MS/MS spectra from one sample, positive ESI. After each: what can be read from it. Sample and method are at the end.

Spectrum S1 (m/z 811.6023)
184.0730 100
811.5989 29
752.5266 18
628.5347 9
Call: Ion formula C44H86NNaO8P+; adduct and structure open. The selected precursor is its M+1 isotope peak. The spectrum may be mixed. Elutes at 485 s. Energy setting: 23.

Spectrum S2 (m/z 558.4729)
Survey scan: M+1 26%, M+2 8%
397.3311 100 C24H45O4+
369.3003 53 C22H41O4+
202.0889 12
133.0857 8
316.2389 8
65.0110 8
541.3934 7
59.9206 7
74.0938 7
146.1418 7
Call: Ion formula probably C32H64NO6+. Elutes at 467 s. Energy setting: 23.

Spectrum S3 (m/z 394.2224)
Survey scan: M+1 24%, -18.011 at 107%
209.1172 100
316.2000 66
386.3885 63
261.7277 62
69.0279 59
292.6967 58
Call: Ion formula probably C21H32NO6+. A better scan would help confirm this. Elutes at 482 s. Energy setting: 23.

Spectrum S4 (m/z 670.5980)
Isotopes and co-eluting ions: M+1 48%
102.1277 100 C6H16N+
85.1012 7 C6H13+
Call: Ion formula probably C40H80NO6+. Elutes at 482 s. Energy setting: 23.

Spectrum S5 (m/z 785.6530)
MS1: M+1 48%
184.0732 100 C5H15NO4P+
Call: Ion C45H90N2O6P+, likely [M+H]+ of C45H89N2O6P; structure open. Likely class: Sphingolipids. Elutes at 478 s. Energy setting: 23.

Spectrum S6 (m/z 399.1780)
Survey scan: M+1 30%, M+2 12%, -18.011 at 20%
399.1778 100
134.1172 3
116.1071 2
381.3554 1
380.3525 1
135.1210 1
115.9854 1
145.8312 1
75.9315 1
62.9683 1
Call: Ion formula probably C21H28NaO6+. This ion alone may not settle the call. Elutes at 481 s. Energy setting: 23.

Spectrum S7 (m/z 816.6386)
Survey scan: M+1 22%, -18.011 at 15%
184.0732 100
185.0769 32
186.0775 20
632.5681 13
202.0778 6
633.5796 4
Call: Likely the lipid PC 38:2 (C46H88NO8P, [M+H]+). The selected precursor is its M+2 isotope peak. Elutes at 484 s. Energy setting: 23.

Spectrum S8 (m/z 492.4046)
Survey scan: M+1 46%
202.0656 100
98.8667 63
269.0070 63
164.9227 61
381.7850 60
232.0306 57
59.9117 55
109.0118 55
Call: Ion formula probably C30H54NO4+. A better scan would help confirm this. Much of the strong signal is not assigned to this ion. Elutes at 469 s. Energy setting: 23.

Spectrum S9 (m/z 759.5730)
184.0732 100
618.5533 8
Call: Ion formula C42H81NO8P+; adduct and structure open. Likely class: Glycerophospholipids. The selected precursor is its M+1 isotope peak. The spectrum may be mixed. Elutes at 465 s. Energy setting: 23.

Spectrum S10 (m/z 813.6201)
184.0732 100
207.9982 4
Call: Likely the lipid PC 38:3 (C46H86NO8P, [M+H]+). The selected precursor is its M+1 isotope peak. The spectrum may be mixed. Elutes at 491 s. Energy setting: 23.

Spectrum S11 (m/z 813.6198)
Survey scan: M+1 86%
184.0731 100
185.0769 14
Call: Lipid PC 38:3 (C46H86NO8P, [M+H]+); chains and positions are not fixed. The selected precursor is its M+1 isotope peak. Elutes at 478 s. Energy setting: 23.

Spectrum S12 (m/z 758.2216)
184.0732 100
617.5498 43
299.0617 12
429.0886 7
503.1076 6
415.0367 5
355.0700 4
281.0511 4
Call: Likely siloxane background ion. A better scan would help confirm this. The spectrum may be mixed. Elutes at 471 s. Energy setting: 23.

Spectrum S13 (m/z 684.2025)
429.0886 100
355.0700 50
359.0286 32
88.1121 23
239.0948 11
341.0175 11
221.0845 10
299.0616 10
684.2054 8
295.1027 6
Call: Likely siloxane background ion. The spectrum may be mixed. Elutes at 468 s. Energy setting: 23.

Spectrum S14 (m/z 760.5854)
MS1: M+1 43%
184.0732 100 C5H15NO4P+
760.5846 21 C42H83NO8P+ (precursor)
Call: Ion C42H83NO8P+, likely [M+H]+ of C42H82NO8P; structure open. Likely class: Glycerophospholipids. Elutes at 482 s. Energy setting: 23.

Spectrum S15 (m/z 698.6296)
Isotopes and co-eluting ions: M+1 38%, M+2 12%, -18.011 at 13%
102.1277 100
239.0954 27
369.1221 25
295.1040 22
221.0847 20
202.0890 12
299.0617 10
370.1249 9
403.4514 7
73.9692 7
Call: Ion formula probably C42H84NO6+. A better scan would help confirm this. Elutes at 482 s. Energy setting: 23.

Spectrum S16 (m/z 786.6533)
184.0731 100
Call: Likely the lipid SM 40:2;O2 (C45H89N2O6P, [M+H]+). The selected precursor is its M+1 isotope peak. The spectrum may be mixed. Elutes at 478 s. Energy setting: 23.

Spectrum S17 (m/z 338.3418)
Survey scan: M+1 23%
338.3417 100 C22H44NO+ (precursor)
321.3152 11 C22H41O+ (NH3 lost)
303.3046 8 C22H39+ (H2O + NH3 lost)
97.1012 2 C7H13+
226.2158 2 C14H28NO+
198.1854 2 C12H24NO+
71.0855 2 C5H11+
212.2014 2 C13H26NO+
111.1165 1 C8H15+
95.0856 1 C7H11+
Call: A weak lead: FA 22:1 amide, C22H43NO, [M+H]+. Elutes at 489 s. Energy setting: 23.

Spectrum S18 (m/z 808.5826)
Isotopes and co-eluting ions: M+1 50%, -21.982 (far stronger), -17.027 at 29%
808.5828 100 C44H84NNaO8P+ (precursor)
749.5086 65 C41H75NaO8P+ (C3H9N lost)
625.5158 43
184.0733 19
146.9817 12 C2H5NaO4P+
603.5341 7 C39H71O4+
86.0964 7 C5H12N+
750.5120 3
762.4728 3
Call: Ion formula probably C44H84NNaO8P+. Likely class: Glycerophospholipids. Elutes at 464 s. Energy setting: 23.

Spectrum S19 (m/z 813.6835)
184.0732 100 C5H15NO4P+
Call: Ion C47H94N2O6P+, likely [M+H]+ of C47H93N2O6P; structure open. Likely class: Sphingolipids. The spectrum may be mixed. Elutes at 488 s. Energy setting: 23.

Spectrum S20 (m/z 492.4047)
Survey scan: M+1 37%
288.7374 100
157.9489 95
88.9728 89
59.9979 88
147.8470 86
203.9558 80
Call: Ion formula probably C30H54NO4+. A better scan would help confirm this. Much of the strong signal is not assigned to this ion. Elutes at 480 s. Energy setting: 23.

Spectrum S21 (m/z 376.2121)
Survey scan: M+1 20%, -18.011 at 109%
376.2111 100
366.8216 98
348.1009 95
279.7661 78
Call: Ion formula probably C21H30NO5+. This ion alone may not settle the call. Much of the strong signal is not assigned to this ion. Elutes at 487 s. Energy setting: 23.

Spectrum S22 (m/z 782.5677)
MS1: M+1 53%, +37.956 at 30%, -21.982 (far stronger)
782.5629 100 C42H82NNaO8P+ (precursor)
723.4900 66
184.0733 45
599.5004 37 C37H68NaO4+
641.5496 20
146.9817 15 C2H5NaO4P+
86.0964 8 C5H12N+
602.5855 7
264.2679 7 C18H34N+
577.5185 7 C37H69O4+
Call: Ion formula C42H82NNaO8P+; adduct and structure open. Likely class: Glycerophospholipids. Elutes at 470 s. Energy setting: 23.

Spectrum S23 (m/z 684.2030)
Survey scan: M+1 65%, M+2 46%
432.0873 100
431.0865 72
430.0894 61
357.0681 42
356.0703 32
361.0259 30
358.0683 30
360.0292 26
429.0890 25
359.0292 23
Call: Likely siloxane background ion. A better scan would help confirm this. Elutes at 488 s. Energy setting: 23.

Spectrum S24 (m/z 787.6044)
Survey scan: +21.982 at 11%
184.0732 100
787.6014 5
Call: Ion formula C44H85NO8P+; adduct and structure open. Likely class: Glycerophospholipids. The selected precursor is its M+1 isotope peak. Elutes at 483 s. Energy setting: 23.

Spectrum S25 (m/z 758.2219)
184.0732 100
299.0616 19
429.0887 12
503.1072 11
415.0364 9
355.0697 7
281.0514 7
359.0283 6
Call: Likely siloxane background ion. The spectrum may be mixed. Elutes at 482 s. Energy setting: 23.

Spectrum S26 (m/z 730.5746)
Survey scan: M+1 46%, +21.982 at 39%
340.2927 100
339.2893 97 C21H39O3+
368.3241 46
184.0733 35 C5H15NO4P+
367.3203 33 C23H43O3+
393.2956 25
392.2926 24 C20H43NO4P+
364.2610 10 C18H39NO4P+
365.2643 9
590.5594 8
Call: Ion formula C41H81NO7P+; adduct and structure open. Likely class: Glycerophospholipids. Elutes at 491 s. Energy setting: 23.

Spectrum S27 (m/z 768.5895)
627.5341 100 C41H71O4+
184.0732 50 C5H15NO4P+
341.3051 14 C21H41O3+
768.5911 9 C44H83NO7P+ (precursor)
628.5389 4
Call: Ion formula probably C44H83NO7P+. Likely class: Glycerophospholipids. A better scan would help confirm this. The spectrum may be mixed. Elutes at 463 s. Energy setting: 23.

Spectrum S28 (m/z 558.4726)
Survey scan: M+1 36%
397.3312 100 C24H45O4+
369.2997 63 C22H41O4+
423.8723 10
189.1809 8
90.0731 8
Call: Ion formula probably C32H64NO6+. Elutes at 477 s. Energy setting: 23.

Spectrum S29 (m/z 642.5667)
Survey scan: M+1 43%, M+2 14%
102.1275 100
191.1071 50 C12H15O2+
453.3931 35 C28H53O4+
453.3277 24
325.1806 22
455.4222 22
124.9799 21
211.8392 21
70.9972 21
103.0927 21
Call: Ion formula probably C38H76NO6+. Likely class: Glycerolipids. Elutes at 481 s. Energy setting: 23.

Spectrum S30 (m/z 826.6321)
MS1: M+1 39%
184.0733 100 C5H15NO4P+
826.6428 18
767.4929 5
Call: Ion formula probably C47H89NO8P+. Likely class: Glycerophospholipids. Elutes at 488 s. Energy setting: 23.

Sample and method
Organism: Homo sapiens
Instrument: Thermo Orbitrap Exploris 240
Material: cultured fibroblast cells
Time: 72 hours post infection
Treatment: mock infection
Strain: HFF-hTERT fibroblasts
Run details: chromatography: Reversed phase; Phenomenex Kinetex C18 (100 x 2.1mm,2.6um); infection status: Uninfected
Data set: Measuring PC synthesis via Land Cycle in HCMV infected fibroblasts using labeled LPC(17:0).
